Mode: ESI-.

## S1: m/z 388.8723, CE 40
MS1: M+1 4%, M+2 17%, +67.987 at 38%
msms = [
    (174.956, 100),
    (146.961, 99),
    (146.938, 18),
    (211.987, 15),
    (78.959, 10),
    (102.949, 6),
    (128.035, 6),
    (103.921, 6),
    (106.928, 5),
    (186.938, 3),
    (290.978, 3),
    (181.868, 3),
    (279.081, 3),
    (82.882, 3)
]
Likely inorganic or metal-containing ion. Observed at 147 s.

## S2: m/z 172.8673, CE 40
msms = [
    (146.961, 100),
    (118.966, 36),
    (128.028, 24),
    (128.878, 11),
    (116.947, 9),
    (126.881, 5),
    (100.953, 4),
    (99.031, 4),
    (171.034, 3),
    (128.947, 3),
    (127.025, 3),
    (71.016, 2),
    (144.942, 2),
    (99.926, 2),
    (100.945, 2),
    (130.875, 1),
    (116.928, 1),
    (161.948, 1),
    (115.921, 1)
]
Likely inorganic or metal-containing ion. The spectrum may be mixed. Observed at 146 s.

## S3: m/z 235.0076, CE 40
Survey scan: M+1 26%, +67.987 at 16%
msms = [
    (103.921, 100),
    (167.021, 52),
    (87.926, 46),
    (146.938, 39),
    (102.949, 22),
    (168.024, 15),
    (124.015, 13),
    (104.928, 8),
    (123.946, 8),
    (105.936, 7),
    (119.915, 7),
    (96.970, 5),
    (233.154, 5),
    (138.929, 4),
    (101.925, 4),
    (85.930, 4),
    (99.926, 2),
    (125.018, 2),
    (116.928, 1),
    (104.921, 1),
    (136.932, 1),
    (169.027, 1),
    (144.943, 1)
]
Likely inorganic or metal-containing ion. Observed at 145 s.

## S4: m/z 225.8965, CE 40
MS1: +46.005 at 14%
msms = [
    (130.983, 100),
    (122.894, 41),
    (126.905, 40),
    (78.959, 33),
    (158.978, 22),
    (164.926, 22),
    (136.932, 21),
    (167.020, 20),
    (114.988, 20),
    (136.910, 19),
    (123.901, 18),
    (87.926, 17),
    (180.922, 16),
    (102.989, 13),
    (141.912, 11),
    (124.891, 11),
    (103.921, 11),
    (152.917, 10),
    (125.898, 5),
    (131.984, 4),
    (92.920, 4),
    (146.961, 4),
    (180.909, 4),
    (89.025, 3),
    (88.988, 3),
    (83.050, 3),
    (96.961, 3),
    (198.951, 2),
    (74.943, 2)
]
Likely inorganic or metal-containing ion. Observed at 143 s.

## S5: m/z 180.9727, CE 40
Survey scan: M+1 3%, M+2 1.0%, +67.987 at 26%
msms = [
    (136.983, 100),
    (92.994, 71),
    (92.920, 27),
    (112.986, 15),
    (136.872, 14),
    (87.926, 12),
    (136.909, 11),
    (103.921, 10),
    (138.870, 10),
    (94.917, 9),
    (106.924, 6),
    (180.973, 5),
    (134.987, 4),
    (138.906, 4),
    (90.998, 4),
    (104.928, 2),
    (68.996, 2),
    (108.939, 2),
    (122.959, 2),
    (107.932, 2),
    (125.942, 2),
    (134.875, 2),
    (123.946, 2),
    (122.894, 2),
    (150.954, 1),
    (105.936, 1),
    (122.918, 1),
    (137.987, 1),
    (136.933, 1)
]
Likely inorganic or metal-containing ion. Observed at 148 s.

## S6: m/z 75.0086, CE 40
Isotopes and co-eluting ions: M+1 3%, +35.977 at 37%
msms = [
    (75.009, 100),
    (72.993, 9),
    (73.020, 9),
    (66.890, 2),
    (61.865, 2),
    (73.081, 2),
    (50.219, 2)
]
Tentative composition C2H3O3-. Observed at 142 s.

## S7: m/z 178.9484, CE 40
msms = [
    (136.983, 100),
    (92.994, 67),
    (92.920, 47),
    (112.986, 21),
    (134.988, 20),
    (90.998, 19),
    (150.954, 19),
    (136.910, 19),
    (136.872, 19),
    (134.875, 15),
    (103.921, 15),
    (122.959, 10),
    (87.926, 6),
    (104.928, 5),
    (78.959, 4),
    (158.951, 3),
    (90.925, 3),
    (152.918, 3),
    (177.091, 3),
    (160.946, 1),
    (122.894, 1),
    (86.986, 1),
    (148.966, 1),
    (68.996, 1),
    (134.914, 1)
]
Likely inorganic or metal-containing ion. The spectrum may be mixed. Observed at 145 s.

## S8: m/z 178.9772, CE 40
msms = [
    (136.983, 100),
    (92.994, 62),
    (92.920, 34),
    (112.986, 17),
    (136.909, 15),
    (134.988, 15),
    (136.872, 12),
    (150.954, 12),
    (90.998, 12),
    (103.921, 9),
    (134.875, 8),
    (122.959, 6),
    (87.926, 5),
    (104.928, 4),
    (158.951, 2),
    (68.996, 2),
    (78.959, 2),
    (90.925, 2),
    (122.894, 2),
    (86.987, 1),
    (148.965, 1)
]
Likely inorganic or metal-containing ion. The spectrum may be mixed. Observed at 143 s.

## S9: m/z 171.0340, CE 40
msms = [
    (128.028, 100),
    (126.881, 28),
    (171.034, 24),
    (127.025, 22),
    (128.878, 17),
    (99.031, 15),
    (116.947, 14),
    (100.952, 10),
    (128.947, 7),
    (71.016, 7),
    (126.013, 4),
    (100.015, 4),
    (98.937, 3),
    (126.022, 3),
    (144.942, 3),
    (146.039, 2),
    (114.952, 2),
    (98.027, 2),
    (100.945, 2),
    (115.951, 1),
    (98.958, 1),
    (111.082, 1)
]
Losses from the precursor: HNCO to 128.028. Formula: undetermined. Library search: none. Observed at 145 s.

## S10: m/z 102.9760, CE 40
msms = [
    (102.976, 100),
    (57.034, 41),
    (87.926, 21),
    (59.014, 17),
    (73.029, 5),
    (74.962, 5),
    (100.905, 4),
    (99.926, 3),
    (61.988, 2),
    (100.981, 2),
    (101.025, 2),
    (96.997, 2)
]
Formula: undetermined. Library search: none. The spectrum may be mixed. Observed at 144 s.

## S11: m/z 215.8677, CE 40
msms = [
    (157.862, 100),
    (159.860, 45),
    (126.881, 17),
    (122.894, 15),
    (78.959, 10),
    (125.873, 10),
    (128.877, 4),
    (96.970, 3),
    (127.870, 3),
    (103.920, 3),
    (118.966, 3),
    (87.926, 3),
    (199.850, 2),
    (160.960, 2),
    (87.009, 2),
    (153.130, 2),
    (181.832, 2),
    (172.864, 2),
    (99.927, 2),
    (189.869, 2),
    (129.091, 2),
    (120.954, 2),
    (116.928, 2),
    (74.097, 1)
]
Likely inorganic or metal-containing ion. Observed at 144 s.

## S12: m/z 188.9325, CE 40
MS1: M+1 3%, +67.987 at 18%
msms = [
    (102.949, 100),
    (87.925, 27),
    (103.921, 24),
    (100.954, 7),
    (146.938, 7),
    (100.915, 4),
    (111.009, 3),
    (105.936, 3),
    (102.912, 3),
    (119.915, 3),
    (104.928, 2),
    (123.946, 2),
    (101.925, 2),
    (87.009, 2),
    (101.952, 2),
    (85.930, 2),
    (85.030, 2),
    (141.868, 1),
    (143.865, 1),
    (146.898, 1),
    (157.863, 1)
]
Likely inorganic or metal-containing ion. Observed at 146 s.

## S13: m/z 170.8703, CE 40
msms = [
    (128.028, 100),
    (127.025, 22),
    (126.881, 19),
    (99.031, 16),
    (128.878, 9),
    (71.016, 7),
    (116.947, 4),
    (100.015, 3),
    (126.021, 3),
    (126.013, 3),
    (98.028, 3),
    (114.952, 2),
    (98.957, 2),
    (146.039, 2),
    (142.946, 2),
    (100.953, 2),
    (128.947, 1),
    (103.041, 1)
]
Likely inorganic or metal-containing ion. This scan alone may not settle the call. The spectrum may be mixed. Observed at 143 s.

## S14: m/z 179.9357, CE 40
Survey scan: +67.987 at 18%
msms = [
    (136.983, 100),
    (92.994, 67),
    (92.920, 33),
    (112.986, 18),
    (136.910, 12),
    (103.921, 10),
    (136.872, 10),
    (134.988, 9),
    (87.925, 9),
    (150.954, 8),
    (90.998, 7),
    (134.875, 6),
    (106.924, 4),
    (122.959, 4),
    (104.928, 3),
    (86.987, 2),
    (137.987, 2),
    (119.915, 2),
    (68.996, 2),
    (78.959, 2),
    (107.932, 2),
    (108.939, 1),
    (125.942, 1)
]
Likely inorganic or metal-containing ion. Observed at 145 s.

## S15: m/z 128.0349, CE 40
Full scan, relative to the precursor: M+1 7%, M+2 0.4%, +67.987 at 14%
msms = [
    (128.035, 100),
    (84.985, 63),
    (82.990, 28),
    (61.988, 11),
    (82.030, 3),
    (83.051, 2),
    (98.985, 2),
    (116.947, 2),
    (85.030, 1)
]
Tentative composition C5H6NO3-. This spectrum alone may not be enough to confirm it. Observed at 147 s.

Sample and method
Source: Caenorhabditis elegans
Sample metadata: fraction: 4-4.5 min; treatment: heat shock; method: negative mode; fractionation: fraction 4-4.5 min
Title: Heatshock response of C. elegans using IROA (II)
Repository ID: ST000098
